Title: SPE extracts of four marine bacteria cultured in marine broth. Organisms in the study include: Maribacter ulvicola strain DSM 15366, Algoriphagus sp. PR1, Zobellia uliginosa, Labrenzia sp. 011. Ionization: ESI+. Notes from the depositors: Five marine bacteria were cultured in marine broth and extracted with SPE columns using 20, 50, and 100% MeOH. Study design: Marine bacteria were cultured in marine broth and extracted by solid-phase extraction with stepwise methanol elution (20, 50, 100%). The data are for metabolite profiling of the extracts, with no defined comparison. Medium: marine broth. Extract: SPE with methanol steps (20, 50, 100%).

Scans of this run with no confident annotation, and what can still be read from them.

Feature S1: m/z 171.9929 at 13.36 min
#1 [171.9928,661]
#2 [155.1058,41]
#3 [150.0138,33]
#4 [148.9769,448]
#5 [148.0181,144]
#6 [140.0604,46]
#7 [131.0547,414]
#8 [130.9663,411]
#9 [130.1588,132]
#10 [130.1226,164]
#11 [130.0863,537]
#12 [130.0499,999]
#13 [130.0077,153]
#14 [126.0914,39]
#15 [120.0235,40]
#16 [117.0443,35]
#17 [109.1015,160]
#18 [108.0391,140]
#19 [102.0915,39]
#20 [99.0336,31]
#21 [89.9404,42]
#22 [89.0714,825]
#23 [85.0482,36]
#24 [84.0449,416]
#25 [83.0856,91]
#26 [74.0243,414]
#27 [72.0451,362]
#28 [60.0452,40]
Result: By mass alone: 74.0243 C2H4NO2+.

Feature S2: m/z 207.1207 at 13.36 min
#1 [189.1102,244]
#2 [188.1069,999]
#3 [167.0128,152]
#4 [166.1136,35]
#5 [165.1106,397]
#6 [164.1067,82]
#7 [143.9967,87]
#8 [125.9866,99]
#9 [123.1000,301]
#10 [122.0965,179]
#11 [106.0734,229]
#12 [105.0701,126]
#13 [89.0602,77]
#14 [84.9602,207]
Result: Losses from the precursor: C2H2O to 165.1106. By mass alone: 105.0701 C8H9+.

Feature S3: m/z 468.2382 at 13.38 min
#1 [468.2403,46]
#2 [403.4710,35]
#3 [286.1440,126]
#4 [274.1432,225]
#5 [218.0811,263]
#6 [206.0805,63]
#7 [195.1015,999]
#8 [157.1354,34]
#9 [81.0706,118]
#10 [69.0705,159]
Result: Ion formula probably C27H34NO6+. Estimated probability 0.72.
Fragment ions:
468.2403: C27H34NO6+ (precursor)
286.1440: C17H20NO3+ loss of C10H14O3
274.1432: C16H20NO3+ loss of C11H14O3
218.0811: C12H12NO3+
206.0805: C11H12NO3+
195.1015: C11H15O3+
81.0706: C6H9+
69.0705: C5H9+

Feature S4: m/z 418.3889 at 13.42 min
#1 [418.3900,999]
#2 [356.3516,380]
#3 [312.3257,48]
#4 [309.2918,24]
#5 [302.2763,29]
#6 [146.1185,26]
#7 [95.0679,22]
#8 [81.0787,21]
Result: Tentatively CCCCCCCCCCCCCCCCN(CCOCCO)CCOCCO or a related isomer (C24H51NO4, [M+H]+). Likely class: Organonitrogen compounds. Estimated probability 0.64.
Chance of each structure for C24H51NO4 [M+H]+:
0.64 CCCCCCCCCCCCCCCCN(CCOCCO)CCOCCO
0.36 none of these
Fragment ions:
418.3900: C24H52NO4+ (precursor)
356.3516: C22H46NO2+ loss of C2H6O2
312.3257: C20H42NO+ loss of C4H10O3
146.1185: C7H16NO2+

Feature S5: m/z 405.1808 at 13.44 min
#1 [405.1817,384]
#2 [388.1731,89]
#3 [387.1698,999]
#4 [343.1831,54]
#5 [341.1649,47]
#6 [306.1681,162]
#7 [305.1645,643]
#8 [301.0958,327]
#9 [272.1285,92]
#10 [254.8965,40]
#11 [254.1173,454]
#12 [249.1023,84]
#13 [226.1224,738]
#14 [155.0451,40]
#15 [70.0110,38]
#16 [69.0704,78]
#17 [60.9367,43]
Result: Ion formula probably C24H25N2O4+. Estimated probability 0.81.
Fragment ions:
405.1817: C24H25N2O4+ (precursor)
387.1698: C24H23N2O3+ loss of H2O
341.1649: C23H21N2O+ loss of CH2O2 + H2O
305.1645: C20H21N2O+ loss of C4H4O3
301.0958: C19H13N2O2+ loss of C5H12O2
272.1285: C16H18NO3+ loss of C8H7NO
254.1173: C16H16NO2+ loss of C8H9NO2
249.1023: C16H13N2O+ loss of C8H12O3
226.1224: C15H16NO+ loss of C9H9NO3
155.0451: C6H7N2O3+
69.0704: C5H9+

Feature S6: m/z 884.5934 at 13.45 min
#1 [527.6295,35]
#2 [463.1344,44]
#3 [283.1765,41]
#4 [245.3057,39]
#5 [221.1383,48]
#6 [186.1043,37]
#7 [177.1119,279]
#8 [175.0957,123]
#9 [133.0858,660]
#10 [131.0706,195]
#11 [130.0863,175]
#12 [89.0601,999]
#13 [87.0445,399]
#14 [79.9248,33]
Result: Ion formula probably C44H86NO16+. Estimated probability 0.55.
Chance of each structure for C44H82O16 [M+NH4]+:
0.43 CC(C)(C)CC(C)(C)c1ccc(OCCOCCOCCOCCOCCOCCOCCOCCOCCOCCOCCOCCOCCOCCOCCO)cc1
0.57 none of these
Fragment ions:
283.1765: C12H27O7+
221.1383: C10H21O5+
177.1119: C8H17O4+
175.0957: C8H15O4+
133.0858: C6H13O3+
131.0706: C6H11O3+
89.0601: C4H9O2+
87.0445: C4H7O2+

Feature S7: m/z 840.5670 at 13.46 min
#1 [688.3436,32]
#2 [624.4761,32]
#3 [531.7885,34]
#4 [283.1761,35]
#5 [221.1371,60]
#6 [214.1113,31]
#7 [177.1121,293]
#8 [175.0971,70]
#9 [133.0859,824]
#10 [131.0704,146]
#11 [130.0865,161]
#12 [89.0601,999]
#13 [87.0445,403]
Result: [M+NH4]+ of C42H78O15; best candidate, uncertain: Triton X-100.14, CC(C)(C)CC(C)(C)c1ccc(OCCOCCOCCOCCOCCOCCOCCOCCOCCOCCOCCOCCOCCOCCO)cc1. Estimated probability 0.58.
Chance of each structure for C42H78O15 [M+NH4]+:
0.58 Triton X-100.14, CC(C)(C)CC(C)(C)c1ccc(OCCOCCOCCOCCOCCOCCOCCOCCOCCOCCOCCOCCOCCOCCO)cc1
0.12 CCCCCCCCc1ccc(OCCOCCOCCOCCOCCOCCOCCOCCOCCOCCOCCOCCOCCOCCO)cc1
0.30 none of these
Fragment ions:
221.1371: C10H21O5+
177.1121: C8H17O4+
175.0971: C8H15O4+
133.0859: C6H13O3+
131.0704: C6H11O3+
89.0601: C4H9O2+
87.0445: C4H7O2+

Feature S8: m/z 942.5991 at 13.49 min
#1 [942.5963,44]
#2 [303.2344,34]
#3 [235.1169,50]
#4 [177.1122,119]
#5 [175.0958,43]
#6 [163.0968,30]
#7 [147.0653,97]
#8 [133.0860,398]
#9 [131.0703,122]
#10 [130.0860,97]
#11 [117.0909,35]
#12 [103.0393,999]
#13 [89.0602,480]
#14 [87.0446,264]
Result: By mass alone: 133.0860 C6H13O3+, 103.0393 C4H7O3+, 89.0602 C4H9O2+, 87.0446 C4H7O2+. Possible markers: 133.0860 (polyethylene glycol unit), 89.0602 (polyethylene glycol unit).

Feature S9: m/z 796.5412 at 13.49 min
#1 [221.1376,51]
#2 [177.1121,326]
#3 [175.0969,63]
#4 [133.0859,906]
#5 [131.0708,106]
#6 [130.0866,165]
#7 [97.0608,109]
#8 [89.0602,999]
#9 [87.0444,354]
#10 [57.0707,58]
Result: C40H78NO14+; most likely C40H74O14 as [M+NH4]+. No structure assigned. Estimated probability 0.86.
Chance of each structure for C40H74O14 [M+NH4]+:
0.49 Triton X-100.13, CC(C)(C)CC(C)(C)c1ccc(OCCOCCOCCOCCOCCOCCOCCOCCOCCOCCOCCOCCOCCO)cc1
0.22 CCCCCCCCc1ccc(OCCOCCOCCOCCOCCOCCOCCOCCOCCOCCOCCOCCOCCO)cc1
0.29 none of these
Fragment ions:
221.1376: C10H21O5+
177.1121: C8H17O4+
175.0969: C8H15O4+
133.0859: C6H13O3+
131.0708: C6H11O3+
89.0602: C4H9O2+
87.0444: C4H7O2+
57.0707: C4H9+

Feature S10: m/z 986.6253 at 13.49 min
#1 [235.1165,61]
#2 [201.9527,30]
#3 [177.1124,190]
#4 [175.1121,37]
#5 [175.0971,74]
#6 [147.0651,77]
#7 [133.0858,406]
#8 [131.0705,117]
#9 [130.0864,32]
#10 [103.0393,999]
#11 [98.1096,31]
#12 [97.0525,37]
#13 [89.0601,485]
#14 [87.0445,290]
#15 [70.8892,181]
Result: By mass alone: 131.0705 C6H11O3+, 103.0393 C4H7O3+, 89.0601 C4H9O2+, 87.0445 C4H7O2+. Possible markers: 89.0601 (polyethylene glycol unit).

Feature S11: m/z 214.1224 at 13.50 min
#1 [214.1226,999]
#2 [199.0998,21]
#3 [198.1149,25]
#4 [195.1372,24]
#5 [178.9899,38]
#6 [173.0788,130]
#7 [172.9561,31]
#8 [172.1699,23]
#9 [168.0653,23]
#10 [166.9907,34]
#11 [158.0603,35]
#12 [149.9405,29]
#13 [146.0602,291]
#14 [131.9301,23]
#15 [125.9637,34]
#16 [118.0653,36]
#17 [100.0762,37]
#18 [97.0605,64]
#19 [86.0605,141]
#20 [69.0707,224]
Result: C14H16NO+; most likely C14H15NO as [M+H]+. No structure assigned. Estimated probability 0.85.
Chance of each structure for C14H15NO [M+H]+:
0.07 6-(3-methylbut-2-enyl)-1H-indole-3-carbaldehyde, CC(C)=CCc1ccc2c(C=O)c[nH]c2c1
0.05 1-(3-methylbut-2-enyl)indole-3-carbaldehyde, CC(C)=CCn1cc(C=O)c2ccccc21
0.04 2-(2-methyl-3-en-2-yl)-1H-indole-3-carbaldehyde, C=CC(C)(C)c1[nH]c2ccccc2c1C=O
0.84 none of these
Fragment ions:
214.1226: C14H16NO+ (precursor)
158.0603: C10H8NO+ loss of C4H8
146.0602: C9H8NO+ loss of C5H8
118.0653: C8H8N+ loss of C6H8O
100.0762: C5H10NO+ loss of C9H6
86.0605: C4H8NO+ loss of C10H8
69.0707: C5H9+ loss of C9H7NO

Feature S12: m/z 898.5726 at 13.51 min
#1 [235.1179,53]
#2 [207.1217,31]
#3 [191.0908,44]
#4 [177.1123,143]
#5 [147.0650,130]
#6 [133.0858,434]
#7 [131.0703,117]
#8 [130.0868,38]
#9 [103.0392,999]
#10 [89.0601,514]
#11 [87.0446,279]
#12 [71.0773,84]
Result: By mass alone: 103.0392 C4H7O3+, 89.0601 C4H9O2+, 87.0446 C4H7O2+. Possible markers: 89.0601 (polyethylene glycol unit).

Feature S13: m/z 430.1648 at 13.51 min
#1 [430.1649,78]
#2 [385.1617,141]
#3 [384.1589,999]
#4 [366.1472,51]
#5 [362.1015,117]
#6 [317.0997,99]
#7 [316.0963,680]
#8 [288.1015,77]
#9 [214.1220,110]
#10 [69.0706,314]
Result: Ion formula probably C26H24NO5+. Estimated probability 0.64.
Fragment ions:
430.1649: C26H24NO5+ (precursor)
384.1589: C25H22NO3+ loss of CH2O2
366.1472: C25H20NO2+ loss of CH2O2 + H2O
362.1015: C21H16NO5+ loss of C5H8
316.0963: C20H14NO3+ loss of C6H10O2
288.1015: C19H14NO2+ loss of C7H10O3
214.1220: C14H16NO+
69.0706: C5H9+

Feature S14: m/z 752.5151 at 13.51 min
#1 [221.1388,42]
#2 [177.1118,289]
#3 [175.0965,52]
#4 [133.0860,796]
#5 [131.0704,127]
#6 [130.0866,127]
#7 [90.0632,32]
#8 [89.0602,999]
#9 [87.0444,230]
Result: [M+NH4]+ of C38H70O13; best candidate, uncertain: CC(C)(C)CC(C)(C)c1ccc(OCCOCCOCCOCCOCCOCCOCCOCCOCCOCCOCCOCCO)cc1. Estimated probability 0.53.
Chance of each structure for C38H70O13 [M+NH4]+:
0.53 CC(C)(C)CC(C)(C)c1ccc(OCCOCCOCCOCCOCCOCCOCCOCCOCCOCCOCCOCCO)cc1
0.04 CC(C)(C)c1ccc(OCCOCCOCCOCCOCCOCCOCCOCCOCCOCCOCCOCCO)c(C(C)(C)C)c1
0.03 CC(C)(C)CC(C)(C)C(O)(COCCOCCOCCOCCOCCOCCOCCOCCOCCOCCOCCO)c1ccccc1
0.40 none of these
Fragment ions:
221.1388: C10H21O5+
177.1118: C8H17O4+
175.0965: C8H15O4+
133.0860: C6H13O3+
131.0704: C6H11O3+
89.0602: C4H9O2+
87.0444: C4H7O2+

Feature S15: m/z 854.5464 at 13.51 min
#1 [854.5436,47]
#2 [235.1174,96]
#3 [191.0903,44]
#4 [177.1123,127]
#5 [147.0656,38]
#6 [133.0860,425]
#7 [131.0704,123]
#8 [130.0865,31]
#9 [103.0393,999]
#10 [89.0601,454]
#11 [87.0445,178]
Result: By mass alone: 133.0860 C6H13O3+, 131.0704 C6H11O3+, 103.0393 C4H7O3+, 89.0601 C4H9O2+, 87.0445 C4H7O2+. Possible markers: 133.0860 (polyethylene glycol unit), 89.0601 (polyethylene glycol unit).
